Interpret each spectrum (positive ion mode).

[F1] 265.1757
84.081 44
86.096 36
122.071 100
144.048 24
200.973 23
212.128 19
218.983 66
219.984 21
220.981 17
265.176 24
Ion C11H25N2O5+, likely [M+H]+ of C11H24N2O5; structure open. It comes off at 14 s.

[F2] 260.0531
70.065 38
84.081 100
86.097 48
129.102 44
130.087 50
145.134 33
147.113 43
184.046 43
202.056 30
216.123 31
Best ion formula, uncertain: C6H15NO8P+. This spectrum alone may not be enough to confirm it. It comes off at 16 s.

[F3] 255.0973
69.034 7 C4H5O+
70.065 4 C4H8N+
84.081 10 C5H10N+
121.040 8 C6H5N2O+
125.071 4 C6H9N2O+
130.087 5 C6H12NO2+
139.050 65 C6H7N2O2+
140.054 5
237.087 3 C11H13N2O4+ (H2O lost)
255.097 100 C11H15N2O5+ precursor
Best ion formula, uncertain: C11H15N2O5+. This scan alone may not settle the call. Estimated probability 0.89. It comes off at 20 s.

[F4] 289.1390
70.065 12 C4H8N+
72.081 11 C4H10N+
84.081 25 C5H10N+
86.096 23 C5H12N+
164.107 18 C10H14NO+
175.087 13 C10H11N2O+
217.097 15 C12H13N2O2+ (H8O4 lost)
237.160 84
271.129 24 C12H19N2O5+ (H2O lost)
289.139 100 C12H21N2O6+ precursor
Best ion formula, uncertain: C12H21N2O6+. This ion alone may not settle the call. Estimated probability 0.61. It comes off at 21 s.

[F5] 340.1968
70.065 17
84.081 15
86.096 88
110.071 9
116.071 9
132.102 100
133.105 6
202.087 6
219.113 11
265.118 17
Small ions: 132.102 C6H14NO2+, 116.071 C5H10NO2+, 110.071 C5H8N3+, 86.096 C5H12N+, 84.081 C5H10N+, 70.065 C4H8N+. Often a marker: 86.096 (leucine or isoleucine immonium), 84.081 (lysine or pipecolate immonium), 70.065 (proline immonium); isomers are possible. Formula candidates: C14H30NO8+ (51% of fragment height). It comes off at 23 s.

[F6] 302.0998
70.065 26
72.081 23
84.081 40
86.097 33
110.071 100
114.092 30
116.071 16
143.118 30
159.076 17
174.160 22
Small ions: 159.076 C6H11N2O3+, 143.118 C7H15N2O+, 116.071 C5H10NO2+, 114.092 C6H12NO+, 110.071 C5H8N3+, 86.097 C5H12N+, 84.081 C5H10N+, 72.081 C4H10N+, 70.065 C4H8N+. Often a marker: 110.071 (histidine immonium), 86.097 (leucine or isoleucine immonium), 84.081 (lysine or pipecolate immonium); isomers are possible. It comes off at 25 s.

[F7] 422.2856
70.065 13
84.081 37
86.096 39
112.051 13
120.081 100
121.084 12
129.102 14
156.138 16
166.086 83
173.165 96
Small ions: 173.165 C9H21N2O+, 156.138 C9H18NO+, 129.102 C6H13N2O+, 120.081 C8H10N+, 112.051 C4H6N3O+, 86.096 C5H12N+, 84.081 C5H10N+, 70.065 C4H8N+. Often a marker: 120.081 (phenylalanine immonium), 86.096 (leucine or isoleucine immonium), 84.081 (lysine or pipecolate immonium); isomers are possible. It comes off at 29 s.

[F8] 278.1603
70.065 100 C4H8N+
84.081 18 C5H10N+
86.096 21 C5H12N+
104.053 22
130.087 20 C6H12NO2+
133.032 24
150.058 36
214.144 45 C11H20NO3+ (CH2O2 + H2O lost)
242.139 33 C12H20NO4+ (2 H2O lost)
260.149 48 C12H22NO5+ (H2O lost)
Best ion formula, uncertain: C12H24NO6+. Estimated probability 0.54. It comes off at 30 s.

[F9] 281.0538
69.034 25 C4H5O+
70.065 34 C4H8N+
84.081 49 C5H10N+
99.044 51 C5H7O2+
120.081 100 C8H10N+
166.086 35 C9H12NO2+
192.102 22
234.112 42
238.108 32
262.107 30
Likely Thymidine, Cc1cn(C2CC(O)C(CO)O2)c(=O)[nH]c1=O (C10H14N2O5, [M+K]+). This ion alone may not settle the call. Estimated probability 0.73. It comes off at 32 s.

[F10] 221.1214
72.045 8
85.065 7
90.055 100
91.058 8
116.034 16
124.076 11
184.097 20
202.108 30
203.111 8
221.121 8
Likely pantothenic acid, CC(C)(CO)C(O)C(=O)NCCC(=O)O (C9H17NO5, [M+H]+). What was isolated is the M+1 isotope of that ion. Estimated probability 0.81. It comes off at 36 s.

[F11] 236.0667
84.081 13
86.096 7
108.044 7 C6H6NO+
120.081 45 C8H10N+
123.055 7 C6H7N2O+
162.066 12 C8H8N3O+ (C2H2O3 lost)
190.061 11 C9H8N3O2+ (CH2O2 lost)
192.102 32
220.097 8
236.067 100 C10H10N3O4+ precursor
Best ion formula, uncertain: C10H10N3O4+. Estimated probability 0.73. It comes off at 40 s.

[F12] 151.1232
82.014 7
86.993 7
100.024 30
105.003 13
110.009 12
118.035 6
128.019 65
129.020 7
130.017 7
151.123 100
Best ion formula, uncertain: C9H15N2+. This spectrum alone may not be enough to confirm it. Much of the strong signal is not assigned to this ion. It comes off at 41 s.

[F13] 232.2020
74.060 4 C3H8NO+
86.097 41 C5H12N+
87.100 5
125.024 4
128.107 37 C7H14NO+
145.134 44 C7H17N2O+ (C4H9NO lost)
169.134 5 C9H17N2O+ (C2H9NO lost)
187.144 100 C9H19N2O2+ (C2H7N lost)
188.148 11
Ion C11H26N3O2+, likely [M+NH4]+ of C11H22N2O2; structure open. Class: Carboxylic acids and derivatives. Estimated probability 0.90. It comes off at 45 s.

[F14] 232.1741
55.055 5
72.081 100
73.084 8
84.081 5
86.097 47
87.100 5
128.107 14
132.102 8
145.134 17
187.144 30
[M+H]+ of C11H22N2O3; a weak lead is ValylIsoleucine, CCC(C)C(NC(=O)C(N)C(C)C)C(=O)O or something close to it. Class: Carboxylic acids and derivatives. What was isolated is the M+1 isotope of that ion. Estimated probability 0.51. It comes off at 47 s.

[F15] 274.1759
72.081 66 C4H10N+
84.081 30 C5H10N+
86.097 65 C5H12N+
114.092 27 C6H12NO+
115.087 82 C5H11N2O+
116.071 26 C5H10NO2+
129.102 100 C6H13N2O+
130.087 61 C6H12NO2+
130.123 63 C7H16NO+
132.102 42 C6H14NO2+
Best ion formula, uncertain: C12H24N3O4+. Estimated probability 0.82. It comes off at 50 s.
Possible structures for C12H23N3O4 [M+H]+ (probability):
Ala-Ala-Leu, CC(C)CC(NC(=O)C(C)NC(=O)C(C)N)C(=O)O (6%)
Gly-Val-Val, CC(C)C(NC(=O)C(NC(=O)CN)C(C)C)C(=O)O (5%)
Ala-Ala-Ile, CCC(C)C(NC(=O)C(C)NC(=O)C(C)N)C(=O)O (5%)
other (84%)

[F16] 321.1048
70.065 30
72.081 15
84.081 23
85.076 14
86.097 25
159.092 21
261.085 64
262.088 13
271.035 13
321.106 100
Precursor loses C2H4O2 to 261.085. Small ions: 159.092 C10H11N2+, 86.097 C5H12N+, 85.076 C4H9N2+, 84.081 C5H10N+, 72.081 C4H10N+, 70.065 C4H8N+. Often a marker: 159.092 (tryptophan immonium), 86.097 (leucine or isoleucine immonium), 84.081 (lysine or pipecolate immonium); isomers are possible. It comes off at 51 s.

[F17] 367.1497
130.065 27 C9H8N+
144.081 33 C10H10N+
146.060 54 C9H8NO+
156.081 33 C11H10N+
188.071 100 C11H10NO2+
229.097 82 C13H13N2O2+
258.113 20 C15H16NO3+
276.123 26 C15H18NO4+ (C2H5NO3 lost)
332.113 44 C17H18NO6+ (H2O + NH3 lost)
349.139 42 C17H21N2O6+ (H2O lost)
Likely 1-beta-D-Glucopyranosyl-L-tryptophan, NC(Cc1cn(C2OC(CO)C(O)C(O)C2O)c2ccccc12)C(=O)O or a close isomer (C17H22N2O7, [M+H]+). Estimated probability 0.83. It comes off at 53 s.
Possible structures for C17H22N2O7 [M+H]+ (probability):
Tryptophan 2-C-mannoside, NC(Cc1c(C2OC(CO)C(O)C(O)C2O)[nH]c2ccccc12)C(=O)O (30%)
1-beta-D-Glucopyranosyl-L-tryptophan, NC(Cc1cn(C2OC(CO)C(O)C(O)C2O)c2ccccc12)C(=O)O (22%)
O=C(O)C1Cc2c([nH]c3ccccc23)C(C(O)C(O)C(O)C(O)CO)N1 (3%)
other (45%)

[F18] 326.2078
70.065 100 C4H8N+
84.081 31 C5H10N+
86.096 32 C5H12N+
116.071 23 C5H10NO2+
161.108 24 C10H13N2+
183.150 49 C10H19N2O+
211.144 40 C11H19N2O2+
213.123 89 C10H17N2O3+
308.161 39
326.208 19 C16H28N3O4+ precursor
[M+H]+ of C16H27N3O4; a weak lead is Ile-Pro-Pro, CCC(C)C(N)C(=O)N1CCCC1C(=O)N1CCCC1C(=O)O or something close to it. Estimated probability 0.54. It comes off at 54 s.
Possible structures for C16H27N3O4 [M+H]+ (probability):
Ile-Pro-Pro, CCC(C)C(N)C(=O)N1CCCC1C(=O)N1CCCC1C(=O)O (54%)
Leu-Pro-Pro, CC(C)CC(N)C(=O)N1CCCC1C(=O)N1CCCC1C(=O)O (13%)
other (33%)

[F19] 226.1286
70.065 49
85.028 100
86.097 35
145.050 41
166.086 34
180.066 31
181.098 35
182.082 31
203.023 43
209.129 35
Best ion formula, uncertain: C8H20NO6+. It comes off at 54 s.

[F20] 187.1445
57.070 7 C4H9+
85.065 7 C5H9O+
86.096 100 C5H12N+
87.100 6
103.123 9 C5H15N2+ (C4H4O2 lost)
114.091 4 C6H12NO+ (C3H7NO lost)
128.107 8 C7H14NO+ (C2H5NO lost)
145.134 9 C7H17N2O+ (C2H2O lost)
170.154 38
171.157 5
[M+H]+ of C9H18N2O2; a weak lead is N-(5-acetamidopentyl)acetamide, CC(=O)NCCCCCNC(C)=O or something close to it. Estimated probability 0.67. It comes off at 55 s.
Possible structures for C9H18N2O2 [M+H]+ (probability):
N-(5-acetamidopentyl)acetamide, CC(=O)NCCCCCNC(C)=O (49%)
other (51%)

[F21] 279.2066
70.065 17 C4H8N+
84.081 100 C5H10N+
86.097 18 C5H12N+
120.081 18 C8H10N+
130.087 35 C6H12NO2+
149.024 15
150.128 69 C10H16N+
177.102 16 C10H13N2O+
234.112 20
279.207 47 C16H27N2O2+ precursor
Best ion formula, uncertain: C16H27N2O2+. Estimated probability 0.84. It comes off at 58 s.

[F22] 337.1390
84.081 26 C5H10N+
120.081 39 C8H10N+
129.103 54 C6H13N2O+
144.081 28 C10H10N+
146.060 38 C9H8NO+
156.081 33 C11H10N+
188.071 100 C11H10NO2+
229.097 71 C13H13N2O2+
301.118 38 C16H17N2O4+ (2 H2O lost)
302.103 61 C16H16NO5+ (H2O + NH3 lost)
Ion C16H21N2O6+, likely [M+H]+ of C16H20N2O6; structure open. This scan alone may not settle the call. Estimated probability 0.77. It comes off at 63 s.
Possible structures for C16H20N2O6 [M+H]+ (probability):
NC(Cc1cn(C2OC(CO)C(O)C2O)c2ccccc12)C(=O)O (in silico) (10%)
NC(Cc1cn(C2OCC(O)C(O)C2O)c2ccccc12)C(=O)O (5%)
NC(Cc1c(C2OCC(O)C(O)C2O)[nH]c2ccccc12)C(=O)O (3%)
other (82%)

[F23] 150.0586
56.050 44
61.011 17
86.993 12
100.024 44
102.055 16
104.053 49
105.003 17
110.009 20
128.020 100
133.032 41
The ion is C5H12NO2S+. May be an in-source fragment. Much of the strong signal is not assigned to this ion. It comes off at 66 s.

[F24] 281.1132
70.029 21 C3H4NO+
72.081 26 C4H10N+
118.033 20
120.081 100 C8H10N+
140.071 13 C7H10NO2+
142.050 12 C6H8NO3+
160.079 19
166.086 52 C9H12NO2+
235.108 30 C12H15N2O3+ (CH2O2 lost)
281.114 15 C13H17N2O5+ precursor
Likely Asp-Phe, NC(CC(=O)O)C(=O)NC(Cc1ccccc1)C(=O)O or a close isomer (C13H16N2O5, [M+H]+). Class: Carboxylic acids and derivatives. Estimated probability 0.72. It comes off at 70 s.
Possible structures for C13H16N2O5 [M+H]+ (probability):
Asp-Phe, NC(CC(=O)O)C(=O)NC(Cc1ccccc1)C(=O)O (46%)
beta-aspartyl-phenylalanine, NC(CC(=O)NC(Cc1ccccc1)C(=O)O)C(=O)O (8%)
other (46%)

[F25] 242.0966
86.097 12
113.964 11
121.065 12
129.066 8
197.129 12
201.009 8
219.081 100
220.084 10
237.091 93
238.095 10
Small ions: 129.066 C5H9N2O2+, 121.065 C8H9O+, 86.097 C5H12N+. It comes off at 72 s.

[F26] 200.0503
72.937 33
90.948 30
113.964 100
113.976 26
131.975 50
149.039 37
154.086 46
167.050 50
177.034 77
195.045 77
Unknown. It comes off at 73 s.

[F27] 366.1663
84.081 12 C5H10N+
86.096 35 C5H12N+
114.055 19 C5H8NO2+
120.081 12 C8H10N+
130.087 11 C6H12NO2+
136.076 35 C8H10NO+
142.050 100 C6H8NO3+
188.071 11 C11H10NO2+
229.097 10 C13H13N2O2+
249.160 26 C14H21N2O2+
Ion C17H24N3O6+, likely [M+H]+ of C17H23N3O6; structure open. Estimated probability 0.78. It comes off at 76 s.

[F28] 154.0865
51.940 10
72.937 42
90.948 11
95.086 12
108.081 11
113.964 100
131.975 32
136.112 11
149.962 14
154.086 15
Best ion formula, uncertain: C8H12NO2+. May be an in-source fragment. Much of the strong signal is not assigned to this ion. It comes off at 78 s.

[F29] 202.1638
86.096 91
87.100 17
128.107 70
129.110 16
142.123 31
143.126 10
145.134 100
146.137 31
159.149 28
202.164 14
Ion C10H21N2O2+, likely [M+H]+ of C10H20N2O2; structure open. What was isolated is the M+1 isotope of that ion. Estimated probability 0.88. It comes off at 83 s.

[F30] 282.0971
101.023 18 C4H5O3+
107.049 12 C7H7O+ hydroxybenzyl
130.050 20 C5H8NO3+
134.097 15 C9H12N+
136.076 100 C8H10NO+ tyrosine immonium
165.055 26 C9H9O3+
182.082 20 C9H12NO3+
218.081 38 C12H12NO3+ (CH2O2 + H2O lost)
236.092 21 C12H14NO4+ (CH2O2 lost)
264.087 10 C13H14NO5+ (H2O lost)
Likely O=C(O)CCC(=O)NC(Cc1ccc(O)cc1)C(=O)O (C13H15NO6, [M+H]+). Class: Carboxylic acids and derivatives. Estimated probability 0.71. It comes off at 93 s.
Possible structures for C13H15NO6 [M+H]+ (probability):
O=C(O)CCC(=O)NC(Cc1ccc(O)cc1)C(=O)O (71%)
other (29%)

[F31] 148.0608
84.045 100 C4H6NO+ (CH2O2 + H2O lost)
84.081 8
97.008 10
101.023 20 C4H5O3+ (CH5NO lost)
102.055 34 C4H8NO2+ (CH2O2 lost)
107.951 14
125.961 9
130.008 10
130.050 31 C5H8NO3+ (H2O lost)
130.967 18
Likely glutamic acid, NC(CCC(=O)O)C(=O)O or a close isomer (C5H9NO4, [M+H]+). Class: Carboxylic acids and derivatives. Estimated probability 0.71. It comes off at 102 s.
Possible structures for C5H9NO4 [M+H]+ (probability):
glutamic acid, NC(CCC(=O)O)C(=O)O (44%)
other (56%)

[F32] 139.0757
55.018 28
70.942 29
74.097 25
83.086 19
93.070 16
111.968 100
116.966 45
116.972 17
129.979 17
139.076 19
Precursor loses CH2O2 to 93.070. Small ions: 93.070 C7H9+, 83.086 C6H11+, 74.097 C4H12N+, 55.018 C3H3O+. It comes off at 120 s.

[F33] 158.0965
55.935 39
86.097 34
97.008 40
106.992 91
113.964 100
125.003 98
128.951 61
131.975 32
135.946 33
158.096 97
The ion is C11H12N+. May be an in-source fragment. Much of the strong signal is not assigned to this ion. It comes off at 124 s.

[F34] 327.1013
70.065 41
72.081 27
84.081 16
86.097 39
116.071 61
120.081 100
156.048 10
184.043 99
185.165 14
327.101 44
Formula candidates: C14H19N2O5S+ (90% of fragment height). Top candidate: [M+H]+ of C14H18N2O5S. Under C14H19N2O5S+: peaks explained: 184.043 C8H10NO2S+, 156.048 C7H10NOS+, 120.081 C8H10N+, 116.071 C5H10NO2+, 86.097 C5H12N+, 84.081 C5H10N+, 72.081 C4H10N+, 70.065 C4H8N+. It comes off at 128 s.
